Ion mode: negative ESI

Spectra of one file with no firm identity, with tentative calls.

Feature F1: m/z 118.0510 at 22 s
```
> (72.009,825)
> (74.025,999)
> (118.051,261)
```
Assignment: Tentatively threonine, CC(O)C(N)C(=O)O or a related isomer (C4H9NO3, [M-H]-). Class: Carboxylic acids and derivatives. Estimated probability 0.63.
Possible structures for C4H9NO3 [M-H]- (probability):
  threonine, CC(O)C(N)C(=O)O: 0.47
  none of these: 0.53
Annotated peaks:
  118.051 C4H8NO3- (precursor)
  74.025 C2H4NO2-
  72.009 C2H2NO2-

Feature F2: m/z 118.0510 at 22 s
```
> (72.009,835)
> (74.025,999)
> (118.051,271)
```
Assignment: Tentatively threonine, CC(O)C(N)C(=O)O or a related isomer (C4H9NO3, [M-H]-). Class: Carboxylic acids and derivatives. Estimated probability 0.63.
Possible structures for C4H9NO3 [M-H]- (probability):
  threonine, CC(O)C(N)C(=O)O: 0.47
  none of these: 0.53
Annotated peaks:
  118.051 C4H8NO3- (precursor)
  74.025 C2H4NO2-
  72.009 C2H2NO2-

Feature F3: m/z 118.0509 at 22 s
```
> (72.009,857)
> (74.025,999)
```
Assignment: Tentatively threonine, CC(O)C(N)C(=O)O or a related isomer (C4H9NO3, [M-H]-). Class: Carboxylic acids and derivatives. Estimated probability 0.63.
Possible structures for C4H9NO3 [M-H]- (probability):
  threonine, CC(O)C(N)C(=O)O: 0.47
  none of these: 0.53
Annotated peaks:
  74.025 C2H4NO2-
  72.009 C2H2NO2-

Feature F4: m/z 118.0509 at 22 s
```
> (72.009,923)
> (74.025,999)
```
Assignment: Tentatively threonine, CC(O)C(N)C(=O)O or a related isomer (C4H9NO3, [M-H]-). Class: Carboxylic acids and derivatives. Estimated probability 0.63.
Possible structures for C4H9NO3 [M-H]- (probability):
  threonine, CC(O)C(N)C(=O)O: 0.47
  none of these: 0.53
Annotated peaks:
  74.025 C2H4NO2-
  72.009 C2H2NO2-

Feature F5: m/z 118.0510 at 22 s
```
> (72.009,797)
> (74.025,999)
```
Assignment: Tentatively threonine, CC(O)C(N)C(=O)O or a related isomer (C4H9NO3, [M-H]-). Class: Carboxylic acids and derivatives. Estimated probability 0.63.
Possible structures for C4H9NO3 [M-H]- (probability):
  threonine, CC(O)C(N)C(=O)O: 0.47
  none of these: 0.53
Annotated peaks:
  74.025 C2H4NO2-
  72.009 C2H2NO2-

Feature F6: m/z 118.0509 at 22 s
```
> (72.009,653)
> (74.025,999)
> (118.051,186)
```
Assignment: Tentatively threonine, CC(O)C(N)C(=O)O or a related isomer (C4H9NO3, [M-H]-). Class: Carboxylic acids and derivatives. Estimated probability 0.63.
Possible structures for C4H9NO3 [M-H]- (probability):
  threonine, CC(O)C(N)C(=O)O: 0.47
  none of these: 0.53
Annotated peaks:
  118.051 C4H8NO3- (precursor)
  74.025 C2H4NO2-
  72.009 C2H2NO2-

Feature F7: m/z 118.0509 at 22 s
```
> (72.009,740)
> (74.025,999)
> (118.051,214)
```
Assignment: Tentatively threonine, CC(O)C(N)C(=O)O or a related isomer (C4H9NO3, [M-H]-). Class: Carboxylic acids and derivatives. Estimated probability 0.63.
Possible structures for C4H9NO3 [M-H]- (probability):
  threonine, CC(O)C(N)C(=O)O: 0.47
  none of these: 0.53
Annotated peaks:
  118.051 C4H8NO3- (precursor)
  74.025 C2H4NO2-
  72.009 C2H2NO2-

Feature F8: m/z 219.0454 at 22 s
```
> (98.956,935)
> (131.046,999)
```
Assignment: Ion formula probably C6H14ClO6-. What was isolated is the M+2 isotope of that ion.

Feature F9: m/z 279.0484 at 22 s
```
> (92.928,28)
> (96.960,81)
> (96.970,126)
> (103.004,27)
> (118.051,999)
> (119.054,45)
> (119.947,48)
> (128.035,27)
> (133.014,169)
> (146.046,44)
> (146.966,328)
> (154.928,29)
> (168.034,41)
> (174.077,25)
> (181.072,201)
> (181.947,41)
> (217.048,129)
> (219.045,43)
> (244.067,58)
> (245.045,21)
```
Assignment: Ion formula probably C6H16O10P-. This scan alone may not settle the call. Much of the strong signal is not assigned to this ion.

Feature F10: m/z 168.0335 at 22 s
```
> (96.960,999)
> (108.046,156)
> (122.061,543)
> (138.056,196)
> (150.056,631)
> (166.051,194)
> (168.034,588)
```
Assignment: No annotation.

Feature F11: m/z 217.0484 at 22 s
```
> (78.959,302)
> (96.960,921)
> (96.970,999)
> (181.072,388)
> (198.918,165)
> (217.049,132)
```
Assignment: Likely Mannitol, OCC(O)C(O)C(O)C(O)CO or a close isomer (C6H14O6, [M+Cl]-). Estimated probability 0.80.
Possible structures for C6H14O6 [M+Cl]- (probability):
  Mannitol, OCC(O)C(O)C(O)C(O)CO: 0.80
  none of these: 0.20
Annotated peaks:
  217.049 C6H14ClO6- (precursor)
  181.072 C6H13O6-
  96.970 CH2ClO3-
  78.959 CClO2-

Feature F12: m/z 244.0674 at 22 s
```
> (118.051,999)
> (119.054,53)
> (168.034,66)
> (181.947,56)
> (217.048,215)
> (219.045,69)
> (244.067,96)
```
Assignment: Formula candidates: C6H14NO9- (44% of fragment height).

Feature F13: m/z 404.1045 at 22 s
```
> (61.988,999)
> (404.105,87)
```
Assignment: Ion formula probably C12H22NO14-. Estimated probability 0.54.

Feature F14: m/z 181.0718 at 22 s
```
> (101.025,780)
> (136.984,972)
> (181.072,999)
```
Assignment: Ion formula C6H13O6-; adduct and structure open. This scan alone may not settle the call.

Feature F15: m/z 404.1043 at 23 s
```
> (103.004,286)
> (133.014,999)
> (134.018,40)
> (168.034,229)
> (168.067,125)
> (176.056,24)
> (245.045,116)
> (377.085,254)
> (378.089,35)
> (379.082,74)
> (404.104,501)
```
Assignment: Low-mass fragments fit 168.067 C8H10NO3-, 103.004 C3H3O4-.

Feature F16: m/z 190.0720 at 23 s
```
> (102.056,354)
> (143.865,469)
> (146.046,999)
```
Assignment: Ion formula C7H12NO5-; adduct and structure open. Class: Carboxylic acids and derivatives. Estimated probability 1.00.
Annotated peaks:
  146.046 C5H8NO4-
  102.056 C4H8NO2-

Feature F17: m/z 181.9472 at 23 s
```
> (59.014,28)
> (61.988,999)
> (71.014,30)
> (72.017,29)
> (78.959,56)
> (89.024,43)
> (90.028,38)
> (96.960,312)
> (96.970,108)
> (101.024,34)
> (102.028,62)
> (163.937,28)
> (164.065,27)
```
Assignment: Likely salt cluster ion: H2NO7PNa-. Estimated probability 0.94.

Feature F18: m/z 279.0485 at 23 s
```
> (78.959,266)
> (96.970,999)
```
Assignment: Ion formula probably C6H16O10P-. Estimated probability 0.84.
Annotated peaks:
  96.970 H2O4P-
  78.959 O3P-

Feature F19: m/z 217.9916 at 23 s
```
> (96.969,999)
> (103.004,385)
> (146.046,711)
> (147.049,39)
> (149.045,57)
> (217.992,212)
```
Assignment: No annotation.
